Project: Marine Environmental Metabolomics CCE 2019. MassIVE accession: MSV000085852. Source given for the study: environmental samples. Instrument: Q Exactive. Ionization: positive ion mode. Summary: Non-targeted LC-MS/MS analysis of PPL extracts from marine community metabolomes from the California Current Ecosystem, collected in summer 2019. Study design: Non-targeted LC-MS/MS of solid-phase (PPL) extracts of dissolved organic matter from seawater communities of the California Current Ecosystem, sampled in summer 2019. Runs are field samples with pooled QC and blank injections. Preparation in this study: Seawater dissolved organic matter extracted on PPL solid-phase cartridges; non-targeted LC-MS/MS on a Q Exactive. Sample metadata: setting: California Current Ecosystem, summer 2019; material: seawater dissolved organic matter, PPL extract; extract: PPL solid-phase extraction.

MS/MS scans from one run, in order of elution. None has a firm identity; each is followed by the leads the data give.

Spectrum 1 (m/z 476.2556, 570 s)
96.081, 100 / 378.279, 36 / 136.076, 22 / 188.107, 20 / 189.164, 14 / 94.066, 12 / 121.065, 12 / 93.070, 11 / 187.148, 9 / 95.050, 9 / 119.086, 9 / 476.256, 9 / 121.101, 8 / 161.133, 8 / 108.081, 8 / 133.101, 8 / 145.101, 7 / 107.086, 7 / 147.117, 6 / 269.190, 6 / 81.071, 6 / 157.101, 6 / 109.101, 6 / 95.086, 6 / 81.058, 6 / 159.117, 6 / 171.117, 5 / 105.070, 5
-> Losses from the precursor: H3PO4 to 378.279. Small ions: 161.133 C12H17+, 159.117 C12H15+, 147.117 C11H15+, 136.076 C8H10NO+, 121.101 C9H13+, 121.065 C8H9O+, 119.086 C9H11+, 109.101 C8H13+, 108.081 C7H10N+, 107.086 C8H11+, 105.070 C8H9+, 96.081 C6H10N+, 95.086 C7H11+, 95.050 C6H7O+, 94.066 C6H8N+, 93.070 C7H9+, 81.071 C6H9+. Possible markers: 136.076 (tyrosine immonium). Formula candidates: C26H39NO5P+, score 0.30. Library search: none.

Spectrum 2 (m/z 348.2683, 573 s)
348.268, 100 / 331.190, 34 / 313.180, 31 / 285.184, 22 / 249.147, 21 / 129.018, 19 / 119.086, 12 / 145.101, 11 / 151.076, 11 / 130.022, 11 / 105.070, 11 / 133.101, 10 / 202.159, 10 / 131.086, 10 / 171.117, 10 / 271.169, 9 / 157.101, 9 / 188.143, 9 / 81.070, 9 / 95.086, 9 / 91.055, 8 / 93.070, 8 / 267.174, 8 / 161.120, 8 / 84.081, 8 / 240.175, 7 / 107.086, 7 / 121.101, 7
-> Small ions: 171.117 C13H15+, 157.101 C12H13+, 131.086 C10H11+, 129.018 C5H5O4+, 121.101 C9H13+, 119.086 C9H11+, 107.086 C8H11+, 105.070 C8H9+, 95.086 C7H11+, 93.070 C7H9+, 91.055 C7H7+, 84.081 C5H10N+, 81.070 C6H9+. Possible markers: 91.055 (benzyl or tropylium), 84.081 (lysine or pipecolate immonium). No formula scored well. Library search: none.

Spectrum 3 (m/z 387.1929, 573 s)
331.130, 100 C17H19N2O5+ (C4H8 lost) / 175.016, 61 / 275.068, 16 C13H11N2O5+ (C8H16 lost) / 83.050, 13 C5H7O+ / 387.189, 11 C21H27N2O5+ precursor / 231.078, 9 / 101.060, 5 C5H9O2+ / 227.047, 4
-> Ion formula probably C21H27N2O5+.

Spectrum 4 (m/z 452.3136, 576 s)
104.107, 100 C5H14NO+ / 297.242, 22 / 452.313, 14 C22H47NO6P+ precursor / 184.073, 14 C5H15NO4P+ / 280.263, 11 / 86.097, 9 C5H12N+ / 109.102, 9 C8H13+ / 121.102, 8 C9H13+ / 145.102, 8 / 119.086, 8 C9H11+ / 107.086, 8 C8H11+ / 95.086, 8 C7H11+ / 168.079, 8 C5H15NO3P+ / 133.102, 7 / 81.071, 7 C6H9+ / 93.070, 7 C7H9+ / 121.029, 6 C7H5O2+ / 135.080, 6 C9H11O+ / 417.226, 5 / 125.000, 5 C2H6O4P+ / 109.065, 5 C7H9O+ / 149.096, 5 C10H13O+ / 157.101, 5 C12H13+ / 105.070, 5 C8H9+ / 147.117, 5 C11H15+ / 147.081, 5 C10H11O+ / 159.116, 5 C12H15+ / 173.097, 5 C12H13O+
-> C22H47NO6P+; most likely C22H46NO6P as [M+H]+. No structure assigned. Class: Glycerophospholipids.

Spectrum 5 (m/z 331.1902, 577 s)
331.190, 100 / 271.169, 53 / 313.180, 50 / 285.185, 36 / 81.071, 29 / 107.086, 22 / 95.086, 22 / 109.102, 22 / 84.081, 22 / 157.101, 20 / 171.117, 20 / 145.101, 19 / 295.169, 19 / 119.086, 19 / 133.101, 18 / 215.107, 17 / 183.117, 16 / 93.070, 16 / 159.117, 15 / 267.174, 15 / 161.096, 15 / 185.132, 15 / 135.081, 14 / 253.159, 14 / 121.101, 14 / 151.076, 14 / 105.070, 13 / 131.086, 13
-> Losses from the precursor: H2O to 313.180, 2 H2O to 295.169, CH2O2 to 285.185, C2H4O2 to 271.169. Small ions: 161.096 C11H13O+, 157.101 C12H13+, 135.081 C9H11O+, 131.086 C10H11+, 121.101 C9H13+, 119.086 C9H11+, 109.102 C8H13+, 107.086 C8H11+, 105.070 C8H9+, 95.086 C7H11+, 93.070 C7H9+, 84.081 C5H10N+, 81.071 C6H9+. Possible markers: 84.081 (lysine or pipecolate immonium). No formula scored well. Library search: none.

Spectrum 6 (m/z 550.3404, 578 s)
435.347, 100 / 137.133, 48 C10H17+ / 155.143, 47 C10H19O+ / 417.336, 39 / 81.070, 27 C6H9+ / 267.232, 21 C17H31O2+ / 95.086, 20 C7H11+ / 183.138, 16 C11H19O2+ / 295.227, 15 / 123.117, 13 C9H15+ / 109.102, 12 C8H13+ / 184.073, 11 C9H12O4+• / 104.107, 11 / 231.211, 11 C17H27+ / 201.148, 11 C11H21O3+ / 249.221, 11 C17H29O+ / 349.310, 8 C23H41O2+ / 277.216, 8 C18H29O2+ / 201.164, 8 C15H21+ / 163.148, 7 C12H19+ / 399.326, 6 / 107.086, 6 C8H11+ / 121.101, 6 C9H13+ / 532.362, 6 / 135.117, 5 C10H15+ / 149.132, 5 C11H17+ / 87.045, 5 C4H7O2+ / 177.164, 5 C13H21+
-> C27H52NO8S+; most likely C27H48O8S as [M+NH4]+. No structure assigned.

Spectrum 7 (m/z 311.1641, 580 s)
311.164, 100 C20H23O3+ precursor / 237.129, 80 / 209.117, 25 C12H17O3+ (C8H6 lost) / 279.138, 25 / 95.086, 21 C7H11+ / 133.101, 20 / 121.102, 20 C9H13+ (C11H10O3 lost) / 93.070, 19 C7H9+ / 81.071, 18 C6H9+ / 109.102, 18 C8H13+ / 107.086, 17 C8H11+ / 105.070, 16 C8H9+ / 251.142, 16 / 119.086, 16 C9H11+ (C11H12O3 lost) / 131.086, 14 C10H11+ (C10H12O3 lost) / 159.117, 14 C12H15+ (C8H8O3 lost) / 293.156, 13 / 157.101, 13 C12H13+ (C8H10O3 lost) / 171.117, 13 C13H15+ (C7H8O3 lost) / 265.160, 12 C19H21O+ (CH2O2 lost) / 129.055, 12 C6H9O3+ (C14H14 lost) / 163.075, 12 C10H11O2+ (C10H12O lost) / 201.127, 11 C14H17O+ (C6H6O2 lost) / 83.050, 11 C5H7O+ / 145.101, 11 / 135.081, 11 C9H11O+ (C11H12O2 lost) / 173.133, 11 C13H17+ (C7H6O3 lost) / 195.117, 11 C15H15+ (C5H8O3 lost)
-> Ion formula C20H23O3+; adduct and structure open.

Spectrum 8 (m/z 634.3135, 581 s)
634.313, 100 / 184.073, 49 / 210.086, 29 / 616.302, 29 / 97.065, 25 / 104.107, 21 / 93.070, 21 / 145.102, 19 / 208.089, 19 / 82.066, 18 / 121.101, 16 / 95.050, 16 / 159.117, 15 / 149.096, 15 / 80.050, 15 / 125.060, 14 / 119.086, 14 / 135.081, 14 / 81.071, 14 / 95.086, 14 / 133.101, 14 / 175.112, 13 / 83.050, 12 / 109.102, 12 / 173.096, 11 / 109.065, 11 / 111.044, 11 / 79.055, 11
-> Small ions: 159.117 C12H15+, 149.096 C10H13O+, 135.081 C9H11O+, 125.060 C7H9O2+, 121.101 C9H13+, 119.086 C9H11+, 111.044 C6H7O2+, 109.102 C8H13+, 109.065 C7H9O+, 104.107 C5H14NO+, 97.065 C6H9O+, 95.086 C7H11+, 95.050 C6H7O+, 93.070 C7H9+, 82.066 C5H8N+, 81.071 C6H9+, 80.050 C5H6N+, 79.055 C6H7+. Possible markers: 104.107 (choline). No formula scored well. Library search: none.

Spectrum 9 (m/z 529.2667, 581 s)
285.242, 100 C17H33O3+ / 211.206, 27 C14H27O+ / 95.086, 26 C7H11+ / 109.102, 15 C8H13+ / 81.071, 13 C6H9+ / 85.102, 12 C6H13+ / 123.117, 9 C9H15+ / 97.102, 8 C7H13+ / 229.216, 8 C14H29O2+ / 83.086, 7 C6H11+ / 111.117, 6 C8H15+ / 137.133, 5 C10H17+
-> Likely the lipid SQMG 14:0 (C23H44O11S, [M+H]+).

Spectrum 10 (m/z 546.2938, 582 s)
285.242, 100 C17H33O3+ / 211.206, 25 C14H27O+ / 95.086, 17 C7H11+ / 303.253, 12 C17H35O4+ / 109.102, 10 C8H13+ / 85.102, 8 C6H13+ / 81.071, 8 C6H9+ / 229.216, 6 C14H29O2+ / 123.117, 6 C9H15+ / 97.102, 5 C7H13+ / 111.117, 5 C8H15+ / 137.133, 4 / 83.086, 4
-> Tentatively the lipid SQMG 14:0 (C23H44O11S, [M+NH4]+).

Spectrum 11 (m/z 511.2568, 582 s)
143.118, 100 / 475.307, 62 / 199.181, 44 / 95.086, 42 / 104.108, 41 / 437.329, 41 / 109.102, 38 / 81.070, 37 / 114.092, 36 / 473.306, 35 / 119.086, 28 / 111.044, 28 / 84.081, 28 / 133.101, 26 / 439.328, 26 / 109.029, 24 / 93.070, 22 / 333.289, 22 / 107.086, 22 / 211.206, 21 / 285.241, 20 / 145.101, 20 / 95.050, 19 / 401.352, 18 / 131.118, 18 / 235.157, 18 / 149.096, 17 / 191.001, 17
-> Small ions: 149.096 C10H13O+, 143.118 C7H15N2O+, 131.118 C6H15N2O+, 119.086 C9H11+, 114.092 C6H12NO+, 111.044 C6H7O2+, 109.102 C8H13+, 109.029 C6H5O2+, 107.086 C8H11+, 104.108 C5H14NO+, 95.086 C7H11+, 95.050 C6H7O+, 93.070 C7H9+, 84.081 C5H10N+, 81.070 C6H9+. Possible markers: 104.108 (choline), 84.081 (lysine or pipecolate immonium). No formula scored well. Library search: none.

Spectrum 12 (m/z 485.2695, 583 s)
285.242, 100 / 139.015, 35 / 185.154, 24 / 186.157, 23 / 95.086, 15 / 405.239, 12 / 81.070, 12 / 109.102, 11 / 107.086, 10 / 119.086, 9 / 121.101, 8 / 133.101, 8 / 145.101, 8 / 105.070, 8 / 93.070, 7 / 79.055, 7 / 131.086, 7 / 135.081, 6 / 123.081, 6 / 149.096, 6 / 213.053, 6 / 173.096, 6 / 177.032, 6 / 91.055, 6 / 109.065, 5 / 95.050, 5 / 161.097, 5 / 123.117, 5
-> Small ions: 149.096 C10H13O+, 135.081 C9H11O+, 131.086 C10H11+, 123.081 C8H11O+, 121.101 C9H13+, 119.086 C9H11+, 109.102 C8H13+, 109.065 C7H9O+, 107.086 C8H11+, 105.070 C8H9+, 95.086 C7H11+, 95.050 C6H7O+, 93.070 C7H9+, 91.055 C7H7+, 81.070 C6H9+, 79.055 C6H7+. No formula scored well. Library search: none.

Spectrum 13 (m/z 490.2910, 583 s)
104.107, 100 C5H14NO+ / 431.217, 56 C19H37NaO7P+ (C3H9N lost) / 107.086, 21 C8H11+ / 95.086, 20 C7H11+ / 86.097, 18 C5H12N+ / 119.085, 18 C9H11+ / 133.102, 17 / 109.101, 17 C8H13+ / 109.065, 16 C7H9O+ / 121.102, 16 C9H13+ / 105.070, 15 C8H9+ / 455.235, 15 / 149.096, 15 C10H13O+ / 93.070, 15 C7H9+ / 81.070, 15 C6H9+ / 145.101, 14 / 135.081, 14 C9H11O+ / 171.117, 13 C13H15+ / 147.081, 13 C10H11O+ / 146.982, 13 C2H5NaO4P+ / 285.243, 13 C17H33O3+ / 131.086, 12 C10H11+ / 157.101, 12 C12H13+ / 95.050, 11 C6H7O+ / 91.055, 11 C7H7+ / 159.117, 10 C12H15+ / 147.117, 10 C11H15+ / 143.086, 10 C11H11+
-> Likely the lipid LPC 14:0 (C22H46NO7P, [M+Na]+).

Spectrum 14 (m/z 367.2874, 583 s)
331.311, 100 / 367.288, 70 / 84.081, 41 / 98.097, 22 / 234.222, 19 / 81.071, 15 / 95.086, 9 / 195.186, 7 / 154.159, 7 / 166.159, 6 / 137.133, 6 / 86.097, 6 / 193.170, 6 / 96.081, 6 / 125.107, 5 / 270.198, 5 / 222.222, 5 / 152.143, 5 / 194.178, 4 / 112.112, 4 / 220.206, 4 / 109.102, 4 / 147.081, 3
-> Losses from the precursor: HCl to 331.311. Small ions: 166.159 C11H20N+, 154.159 C10H20N+, 137.133 C10H17+, 125.107 C7H13N2+, 98.097 C6H12N+, 96.081 C6H10N+, 95.086 C7H11+, 86.097 C5H12N+, 84.081 C5H10N+, 81.071 C6H9+. Possible markers: 84.081 (lysine or pipecolate immonium). No formula scored well. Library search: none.

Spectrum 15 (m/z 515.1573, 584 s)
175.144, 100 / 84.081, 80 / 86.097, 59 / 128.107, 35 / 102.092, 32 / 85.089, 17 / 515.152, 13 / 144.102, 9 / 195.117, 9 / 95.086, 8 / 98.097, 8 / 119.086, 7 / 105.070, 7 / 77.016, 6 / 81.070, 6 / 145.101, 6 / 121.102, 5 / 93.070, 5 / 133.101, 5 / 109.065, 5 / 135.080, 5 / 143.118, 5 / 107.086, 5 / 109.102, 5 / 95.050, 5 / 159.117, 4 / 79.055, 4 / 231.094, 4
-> Small ions: 144.102 C7H14NO2+, 128.107 C7H14NO+, 121.102 C9H13+, 119.086 C9H11+, 109.065 C7H9O+, 105.070 C8H9+, 102.092 C5H12NO+, 98.097 C6H12N+, 95.086 C7H11+, 93.070 C7H9+, 86.097 C5H12N+, 84.081 C5H10N+, 81.070 C6H9+. Possible markers: 86.097 (leucine or isoleucine immonium), 84.081 (lysine or pipecolate immonium). No formula scored well. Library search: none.

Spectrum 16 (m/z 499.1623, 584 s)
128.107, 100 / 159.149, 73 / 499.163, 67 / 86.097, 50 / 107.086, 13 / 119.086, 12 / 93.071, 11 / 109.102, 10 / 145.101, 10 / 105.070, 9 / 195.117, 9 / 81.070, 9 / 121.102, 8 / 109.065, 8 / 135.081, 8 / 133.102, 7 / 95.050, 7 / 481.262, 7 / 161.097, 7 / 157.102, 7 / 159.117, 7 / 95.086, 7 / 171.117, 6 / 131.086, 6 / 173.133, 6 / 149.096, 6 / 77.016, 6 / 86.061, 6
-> Small ions: 173.133 C13H17+, 171.117 C13H15+, 159.149 C8H19N2O+, 159.117 C12H15+, 157.102 C12H13+, 149.096 C10H13O+, 135.081 C9H11O+, 131.086 C10H11+, 128.107 C7H14NO+, 121.102 C9H13+, 119.086 C9H11+, 109.102 C8H13+, 109.065 C7H9O+, 107.086 C8H11+, 105.070 C8H9+, 95.086 C7H11+, 95.050 C6H7O+, 93.071 C7H9+, 86.097 C5H12N+, 86.061 C4H8NO+, 81.070 C6H9+. Possible markers: 86.097 (leucine or isoleucine immonium). No formula scored well. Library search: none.

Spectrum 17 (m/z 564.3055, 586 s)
104.107, 100 C5H14NO+ / 505.233, 53 C25H39NaO7P+ (C3H9N lost) / 162.076, 19 C6H12NO4+ / 146.982, 16 C2H5NaO4P+ / 86.097, 14 C5H12N+ / 564.299, 7
-> Likely the lipid LPC 20:5 (C28H48NO7P, [M+Na]+).

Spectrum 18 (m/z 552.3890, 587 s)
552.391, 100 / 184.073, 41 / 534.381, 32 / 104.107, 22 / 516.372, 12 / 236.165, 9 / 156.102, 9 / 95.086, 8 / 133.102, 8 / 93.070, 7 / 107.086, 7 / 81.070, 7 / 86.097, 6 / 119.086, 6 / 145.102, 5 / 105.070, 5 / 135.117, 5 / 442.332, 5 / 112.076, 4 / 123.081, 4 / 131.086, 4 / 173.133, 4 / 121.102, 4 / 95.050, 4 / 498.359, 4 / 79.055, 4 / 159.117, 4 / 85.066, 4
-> Losses from the precursor: H2O to 534.381. Small ions: 173.133 C13H17+, 159.117 C12H15+, 156.102 C8H14NO2+, 135.117 C10H15+, 131.086 C10H11+, 123.081 C8H11O+, 121.102 C9H13+, 119.086 C9H11+, 112.076 C6H10NO+, 107.086 C8H11+, 105.070 C8H9+, 104.107 C5H14NO+, 95.086 C7H11+, 95.050 C6H7O+, 93.070 C7H9+, 86.097 C5H12N+, 81.070 C6H9+, 79.055 C6H7+. Possible markers: 104.107 (choline). No formula scored well. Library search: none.

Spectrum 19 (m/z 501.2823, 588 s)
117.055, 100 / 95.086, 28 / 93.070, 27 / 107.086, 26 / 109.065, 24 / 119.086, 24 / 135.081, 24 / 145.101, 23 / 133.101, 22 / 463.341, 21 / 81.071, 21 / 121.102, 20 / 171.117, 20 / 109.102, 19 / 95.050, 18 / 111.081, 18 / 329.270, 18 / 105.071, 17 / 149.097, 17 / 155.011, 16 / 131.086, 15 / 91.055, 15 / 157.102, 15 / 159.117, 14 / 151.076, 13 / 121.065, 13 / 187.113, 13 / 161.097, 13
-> Small ions: 171.117 C13H15+, 159.117 C12H15+, 157.102 C12H13+, 151.076 C9H11O2+, 149.097 C10H13O+, 135.081 C9H11O+, 131.086 C10H11+, 121.102 C9H13+, 121.065 C8H9O+, 119.086 C9H11+, 117.055 C5H9O3+, 111.081 C7H11O+, 109.102 C8H13+, 109.065 C7H9O+, 107.086 C8H11+, 105.071 C8H9+, 95.086 C7H11+, 95.050 C6H7O+, 93.070 C7H9+, 91.055 C7H7+, 81.071 C6H9+. No formula scored well. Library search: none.
